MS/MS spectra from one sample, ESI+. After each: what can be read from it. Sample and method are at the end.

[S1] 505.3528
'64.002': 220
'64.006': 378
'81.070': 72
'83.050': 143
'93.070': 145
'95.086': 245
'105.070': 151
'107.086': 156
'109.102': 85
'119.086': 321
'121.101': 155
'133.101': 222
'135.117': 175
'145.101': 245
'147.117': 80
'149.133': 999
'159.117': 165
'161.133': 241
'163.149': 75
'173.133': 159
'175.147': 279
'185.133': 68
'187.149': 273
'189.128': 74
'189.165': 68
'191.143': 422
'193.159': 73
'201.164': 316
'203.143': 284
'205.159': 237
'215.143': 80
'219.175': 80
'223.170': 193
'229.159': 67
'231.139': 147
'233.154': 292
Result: Small ions: 119.086 C9H11+, 109.102 C8H13+, 107.086 C8H11+, 105.070 C8H9+, 95.086 C7H11+, 93.070 C7H9+, 83.050 C5H7O+, 81.070 C6H9+. Formula: undetermined. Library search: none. Elutes at 3.6 min.

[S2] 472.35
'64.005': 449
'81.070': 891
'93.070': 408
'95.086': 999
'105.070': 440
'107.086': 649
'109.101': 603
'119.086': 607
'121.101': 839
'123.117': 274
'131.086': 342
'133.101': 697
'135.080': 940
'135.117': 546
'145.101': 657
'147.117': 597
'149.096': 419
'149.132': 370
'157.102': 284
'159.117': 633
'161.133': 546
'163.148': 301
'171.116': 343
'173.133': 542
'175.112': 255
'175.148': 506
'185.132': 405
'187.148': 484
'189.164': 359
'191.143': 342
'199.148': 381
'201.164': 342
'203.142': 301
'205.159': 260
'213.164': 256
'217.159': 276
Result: Ion formula C30H47O4+; adduct and structure open. The selected precursor is its M+1 isotope peak. (p = 0.90). Elutes at 3.6 min.

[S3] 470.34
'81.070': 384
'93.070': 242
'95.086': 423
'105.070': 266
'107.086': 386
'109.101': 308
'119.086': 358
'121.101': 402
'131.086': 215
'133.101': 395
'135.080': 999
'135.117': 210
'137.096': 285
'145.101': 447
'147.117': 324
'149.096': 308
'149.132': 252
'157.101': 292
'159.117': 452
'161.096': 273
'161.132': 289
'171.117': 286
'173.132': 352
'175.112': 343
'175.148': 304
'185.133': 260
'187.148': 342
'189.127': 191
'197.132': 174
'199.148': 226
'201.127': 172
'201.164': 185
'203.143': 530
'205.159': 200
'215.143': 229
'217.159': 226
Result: Small ions: 171.117 C13H15+, 157.101 C12H13+, 135.080 C9H11O+, 119.086 C9H11+, 109.101 C8H13+, 107.086 C8H11+, 105.070 C8H9+, 95.086 C7H11+, 93.070 C7H9+, 81.070 C6H9+. Formula: undetermined. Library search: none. Elutes at 3.6 min.

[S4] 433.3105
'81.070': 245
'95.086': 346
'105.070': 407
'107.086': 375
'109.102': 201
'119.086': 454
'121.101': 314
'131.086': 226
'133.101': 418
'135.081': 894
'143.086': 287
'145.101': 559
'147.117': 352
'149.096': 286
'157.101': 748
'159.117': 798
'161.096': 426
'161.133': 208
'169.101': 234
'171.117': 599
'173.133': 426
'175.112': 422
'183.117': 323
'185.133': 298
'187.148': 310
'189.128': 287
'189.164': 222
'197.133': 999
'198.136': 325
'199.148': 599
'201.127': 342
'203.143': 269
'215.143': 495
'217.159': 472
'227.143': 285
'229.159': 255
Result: Small ions: 171.117 C13H15+, 169.101 C13H13+, 157.101 C12H13+, 149.096 C10H13O+, 143.086 C11H11+, 135.081 C9H11O+, 119.086 C9H11+, 109.102 C8H13+, 107.086 C8H11+, 105.070 C8H9+, 95.086 C7H11+, 81.070 C6H9+. Formula: undetermined. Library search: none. Elutes at 3.7 min.

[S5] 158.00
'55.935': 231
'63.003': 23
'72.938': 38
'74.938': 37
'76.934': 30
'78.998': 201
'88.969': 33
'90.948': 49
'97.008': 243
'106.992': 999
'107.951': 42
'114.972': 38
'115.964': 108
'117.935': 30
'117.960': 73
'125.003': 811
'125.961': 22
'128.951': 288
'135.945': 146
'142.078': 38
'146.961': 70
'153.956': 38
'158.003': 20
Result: Reads as inorganic or metal-containing ion. (p = 0.80). Elutes at 3.7 min.

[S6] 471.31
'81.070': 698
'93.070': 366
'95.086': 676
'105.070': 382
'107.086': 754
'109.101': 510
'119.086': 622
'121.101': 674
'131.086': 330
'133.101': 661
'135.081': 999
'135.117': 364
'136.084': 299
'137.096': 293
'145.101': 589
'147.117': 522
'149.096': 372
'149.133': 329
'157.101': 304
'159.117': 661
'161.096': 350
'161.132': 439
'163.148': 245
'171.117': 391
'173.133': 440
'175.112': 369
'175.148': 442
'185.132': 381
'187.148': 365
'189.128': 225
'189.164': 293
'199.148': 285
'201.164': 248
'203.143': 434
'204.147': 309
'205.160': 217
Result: Small ions: 171.117 C13H15+, 157.101 C12H13+, 135.081 C9H11O+, 119.086 C9H11+, 109.101 C8H13+, 107.086 C8H11+, 105.070 C8H9+, 95.086 C7H11+, 93.070 C7H9+, 81.070 C6H9+. Formula: undetermined. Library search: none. Elutes at 3.7 min.

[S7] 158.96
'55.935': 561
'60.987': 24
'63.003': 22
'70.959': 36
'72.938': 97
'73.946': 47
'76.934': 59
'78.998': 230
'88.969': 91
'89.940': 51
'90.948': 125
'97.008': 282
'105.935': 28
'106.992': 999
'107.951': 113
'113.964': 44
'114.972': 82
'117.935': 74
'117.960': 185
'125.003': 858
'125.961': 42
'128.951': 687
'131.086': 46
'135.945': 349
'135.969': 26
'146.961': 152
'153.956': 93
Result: Reads as inorganic or metal-containing ion. (p = 0.80). Elutes at 3.7 min.

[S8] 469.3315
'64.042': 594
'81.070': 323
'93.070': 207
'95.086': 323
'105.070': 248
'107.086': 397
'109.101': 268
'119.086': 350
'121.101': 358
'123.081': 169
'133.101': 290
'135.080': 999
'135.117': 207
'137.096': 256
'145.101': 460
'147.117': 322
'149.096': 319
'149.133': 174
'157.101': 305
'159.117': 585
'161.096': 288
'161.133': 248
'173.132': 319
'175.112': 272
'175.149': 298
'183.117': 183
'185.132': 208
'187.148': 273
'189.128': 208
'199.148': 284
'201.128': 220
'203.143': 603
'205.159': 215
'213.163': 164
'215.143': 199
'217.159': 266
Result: Small ions: 157.101 C12H13+, 137.096 C9H13O+, 135.080 C9H11O+, 123.081 C8H11O+, 119.086 C9H11+, 109.101 C8H13+, 107.086 C8H11+, 105.070 C8H9+, 95.086 C7H11+, 93.070 C7H9+, 81.070 C6H9+. Formula: undetermined. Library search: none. Elutes at 3.7 min.

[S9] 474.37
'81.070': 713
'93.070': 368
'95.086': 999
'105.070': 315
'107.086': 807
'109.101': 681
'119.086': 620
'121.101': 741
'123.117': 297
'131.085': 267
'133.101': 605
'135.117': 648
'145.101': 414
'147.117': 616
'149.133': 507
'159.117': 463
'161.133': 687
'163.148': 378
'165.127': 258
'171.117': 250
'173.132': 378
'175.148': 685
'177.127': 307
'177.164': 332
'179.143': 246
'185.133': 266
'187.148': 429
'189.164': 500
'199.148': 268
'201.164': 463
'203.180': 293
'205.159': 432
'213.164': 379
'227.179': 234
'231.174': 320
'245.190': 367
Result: Small ions: 171.117 C13H15+, 165.127 C11H17O+, 119.086 C9H11+, 109.101 C8H13+, 107.086 C8H11+, 105.070 C8H9+, 95.086 C7H11+, 93.070 C7H9+, 81.070 C6H9+. Formula: undetermined. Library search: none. Elutes at 3.7 min.

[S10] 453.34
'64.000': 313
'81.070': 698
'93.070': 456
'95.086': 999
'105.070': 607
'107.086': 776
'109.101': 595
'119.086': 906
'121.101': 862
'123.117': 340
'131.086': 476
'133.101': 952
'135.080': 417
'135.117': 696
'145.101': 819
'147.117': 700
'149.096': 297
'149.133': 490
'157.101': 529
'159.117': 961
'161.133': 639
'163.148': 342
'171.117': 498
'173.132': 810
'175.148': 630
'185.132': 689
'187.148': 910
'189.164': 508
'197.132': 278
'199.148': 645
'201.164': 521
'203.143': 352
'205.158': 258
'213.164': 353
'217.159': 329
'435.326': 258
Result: Small ions: 171.117 C13H15+, 157.101 C12H13+, 135.080 C9H11O+, 119.086 C9H11+, 109.101 C8H13+, 107.086 C8H11+, 105.070 C8H9+, 95.086 C7H11+, 93.070 C7H9+, 81.070 C6H9+. Formula: undetermined. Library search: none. Elutes at 3.7 min.

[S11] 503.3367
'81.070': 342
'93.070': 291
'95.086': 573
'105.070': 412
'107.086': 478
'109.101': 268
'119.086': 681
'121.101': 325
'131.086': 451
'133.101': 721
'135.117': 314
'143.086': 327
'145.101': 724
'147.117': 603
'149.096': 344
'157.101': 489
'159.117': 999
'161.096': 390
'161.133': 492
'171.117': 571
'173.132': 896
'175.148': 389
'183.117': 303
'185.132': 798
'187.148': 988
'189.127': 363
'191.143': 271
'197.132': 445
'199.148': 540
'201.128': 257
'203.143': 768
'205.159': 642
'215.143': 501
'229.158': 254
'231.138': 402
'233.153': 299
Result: Small ions: 171.117 C13H15+, 157.101 C12H13+, 149.096 C10H13O+, 143.086 C11H11+, 119.086 C9H11+, 109.101 C8H13+, 107.086 C8H11+, 105.070 C8H9+, 95.086 C7H11+, 93.070 C7H9+, 81.070 C6H9+. Formula: undetermined. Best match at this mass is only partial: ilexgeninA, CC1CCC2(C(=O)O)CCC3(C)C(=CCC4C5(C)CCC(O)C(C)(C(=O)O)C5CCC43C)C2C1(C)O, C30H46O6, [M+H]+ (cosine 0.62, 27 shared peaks). Elutes at 3.7 min.

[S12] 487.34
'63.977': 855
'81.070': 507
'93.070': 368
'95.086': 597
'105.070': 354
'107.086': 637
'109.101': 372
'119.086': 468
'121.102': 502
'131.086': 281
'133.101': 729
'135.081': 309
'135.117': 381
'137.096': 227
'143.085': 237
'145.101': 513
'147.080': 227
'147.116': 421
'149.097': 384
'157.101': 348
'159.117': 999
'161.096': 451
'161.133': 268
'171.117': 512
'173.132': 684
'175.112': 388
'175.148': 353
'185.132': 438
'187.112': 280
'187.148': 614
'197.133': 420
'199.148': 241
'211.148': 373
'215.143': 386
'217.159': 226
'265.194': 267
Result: Small ions: 171.117 C13H15+, 157.101 C12H13+, 149.097 C10H13O+, 143.085 C11H11+, 137.096 C9H13O+, 135.081 C9H11O+, 119.086 C9H11+, 109.101 C8H13+, 107.086 C8H11+, 105.070 C8H9+, 95.086 C7H11+, 93.070 C7H9+, 81.070 C6H9+. Formula: undetermined. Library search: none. Elutes at 3.7 min.

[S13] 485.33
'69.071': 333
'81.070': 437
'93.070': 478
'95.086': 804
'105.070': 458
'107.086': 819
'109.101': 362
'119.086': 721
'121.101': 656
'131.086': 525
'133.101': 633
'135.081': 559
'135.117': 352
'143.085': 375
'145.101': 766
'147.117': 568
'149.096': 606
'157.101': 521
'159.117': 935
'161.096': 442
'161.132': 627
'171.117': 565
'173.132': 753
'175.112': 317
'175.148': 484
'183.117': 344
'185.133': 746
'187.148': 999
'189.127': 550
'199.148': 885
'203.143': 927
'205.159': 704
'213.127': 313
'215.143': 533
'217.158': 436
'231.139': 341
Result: Small ions: 171.117 C13H15+, 157.101 C12H13+, 143.085 C11H11+, 135.081 C9H11O+, 119.086 C9H11+, 109.101 C8H13+, 107.086 C8H11+, 105.070 C8H9+, 95.086 C7H11+, 93.070 C7H9+, 81.070 C6H9+, 69.071 C5H9+. Formula: undetermined. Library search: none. Elutes at 3.7 min.

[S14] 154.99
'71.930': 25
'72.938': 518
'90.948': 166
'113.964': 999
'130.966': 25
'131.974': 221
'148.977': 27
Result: Reads as inorganic or metal-containing ion. (p = 0.80). Elutes at 3.7 min.

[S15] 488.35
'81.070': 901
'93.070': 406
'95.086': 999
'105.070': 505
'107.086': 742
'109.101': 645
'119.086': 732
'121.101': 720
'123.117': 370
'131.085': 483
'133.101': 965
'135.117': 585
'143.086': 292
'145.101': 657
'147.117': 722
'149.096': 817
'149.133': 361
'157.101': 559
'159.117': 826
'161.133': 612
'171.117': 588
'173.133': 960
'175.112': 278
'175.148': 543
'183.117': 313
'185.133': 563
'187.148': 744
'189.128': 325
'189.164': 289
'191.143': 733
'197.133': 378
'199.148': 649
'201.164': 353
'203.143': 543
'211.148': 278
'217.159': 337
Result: Small ions: 171.117 C13H15+, 157.101 C12H13+, 149.096 C10H13O+, 143.086 C11H11+, 119.086 C9H11+, 109.101 C8H13+, 107.086 C8H11+, 105.070 C8H9+, 95.086 C7H11+, 93.070 C7H9+, 81.070 C6H9+. Formula: undetermined. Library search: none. Elutes at 3.7 min.

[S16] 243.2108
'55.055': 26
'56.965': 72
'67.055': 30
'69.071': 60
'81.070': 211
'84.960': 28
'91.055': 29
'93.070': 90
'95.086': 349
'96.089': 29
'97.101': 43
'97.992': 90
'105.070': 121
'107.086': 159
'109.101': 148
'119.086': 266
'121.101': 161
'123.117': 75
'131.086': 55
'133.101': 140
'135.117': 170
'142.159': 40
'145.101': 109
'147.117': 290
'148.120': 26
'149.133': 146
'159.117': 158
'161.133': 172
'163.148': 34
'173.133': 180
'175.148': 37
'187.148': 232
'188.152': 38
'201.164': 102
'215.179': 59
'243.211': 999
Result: Small ions: 119.086 C9H11+, 109.101 C8H13+, 107.086 C8H11+, 105.070 C8H9+, 97.101 C7H13+, 95.086 C7H11+, 93.070 C7H9+, 91.055 C7H7+, 81.070 C6H9+, 69.071 C5H9+, 67.055 C5H7+, 55.055 C4H7+. Formula: undetermined. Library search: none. Elutes at 3.7 min.

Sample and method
Organism: Euphorbiaceae
Acquired on: Q-Exactive Plus
Preparation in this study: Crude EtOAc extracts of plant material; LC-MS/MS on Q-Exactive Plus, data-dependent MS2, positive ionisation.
Method: Q-Exactive Plus, ddMS2, positive mode
Extract: ethyl acetate
Setting: New Caledonia
Material: plant crude extract
Title: New Caledonian Euphorbiaceae part2
